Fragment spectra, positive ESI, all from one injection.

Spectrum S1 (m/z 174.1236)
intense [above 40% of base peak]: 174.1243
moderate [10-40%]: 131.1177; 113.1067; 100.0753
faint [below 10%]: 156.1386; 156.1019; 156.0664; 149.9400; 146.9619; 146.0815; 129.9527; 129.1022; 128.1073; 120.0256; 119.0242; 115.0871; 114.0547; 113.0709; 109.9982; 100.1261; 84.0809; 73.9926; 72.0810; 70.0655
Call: Mass differences fit HNCO to 131.1177, CH3NO to 129.1022. By mass alone: 131.1177 C6H15N2O+, 129.1022 C6H13N2O+, 114.0547 C5H8NO2+, 113.1067 C6H13N2+, 113.0709 C5H9N2O+, 100.0753 C5H10NO+, 84.0809 C5H10N+, 72.0810 C4H10N+. Commonly read as 84.0809 (lysine or pipecolate immonium), though other structures fit. Formula candidates: C7H16N3O2+ (43% of fragment height). Retention time: 50 s.

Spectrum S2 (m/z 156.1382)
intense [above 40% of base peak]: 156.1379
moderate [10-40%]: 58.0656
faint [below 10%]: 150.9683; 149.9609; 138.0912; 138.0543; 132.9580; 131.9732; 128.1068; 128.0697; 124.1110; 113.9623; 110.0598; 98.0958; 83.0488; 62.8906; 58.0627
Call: [M+H]+ of C9H17NO, probably Triacetonamine, CC1(C)CC(=O)CC(C)(C)N1. Confidence 0.74. Retention time: 78 s.
Assigned peaks: m/z 156.1379 C9H18NO+ (precursor); m/z 128.1068 C7H14NO+ (loss of C2H4); m/z 124.1110 C8H14N+ (loss of CH4O); m/z 98.0958 C6H12N+ (loss of C3H6O); m/z 83.0488 C5H7O+ (loss of C4H11N); m/z 58.0656 C3H8N+ (loss of C6H10O)
Candidates for C9H17NO [M+H]+, with the chance of each: Triacetonamine, CC1(C)CC(=O)CC(C)(C)N1 (0.74); 3-amino-3,5,5-trimethylcyclohexan-1-one, CC1(C)CC(=O)CC(C)(N)C1 (0.07); 6-amino-2,6-dimethylhept-2-en-4-one, CC(C)=CC(=O)CC(C)(C)N (0.04); not listed (0.15)

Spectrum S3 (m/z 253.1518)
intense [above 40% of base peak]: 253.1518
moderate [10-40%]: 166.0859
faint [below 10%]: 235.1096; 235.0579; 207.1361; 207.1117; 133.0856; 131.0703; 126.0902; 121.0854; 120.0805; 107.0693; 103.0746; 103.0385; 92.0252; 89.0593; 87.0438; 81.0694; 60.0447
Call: C11H22N2NaO3+; most likely C11H22N2O3 as [M+Na]+. No structure assigned. This ion alone may not settle the call. Confidence 0.72. Retention time: 123 s.
Assigned peaks: m/z 253.1518 C11H22N2NaO3+ (precursor); m/z 166.0859 C9H12NO2+ (loss of C2H10NNaO); m/z 131.0703 C6H11O3+; m/z 126.0902 C7H12NO+; m/z 121.0854 C5H13O3+; m/z 120.0805 C8H10N+; m/z 107.0693 C4H11O3+; m/z 103.0746 C5H11O2+; m/z 103.0385 C4H7O3+; m/z 87.0438 C4H7O2+; m/z 81.0694 C6H9+; m/z 60.0447 C2H6NO+

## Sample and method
Source given for the study: environmental samples
Acquired on: LTQ Orbitrap Elite
Material: aerosol
Method: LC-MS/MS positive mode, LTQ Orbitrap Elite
Latitude and longitude as deposited: 32.58 N, 117.13 W
Setting: coastal air
Site: Imperial Beach
Dataset: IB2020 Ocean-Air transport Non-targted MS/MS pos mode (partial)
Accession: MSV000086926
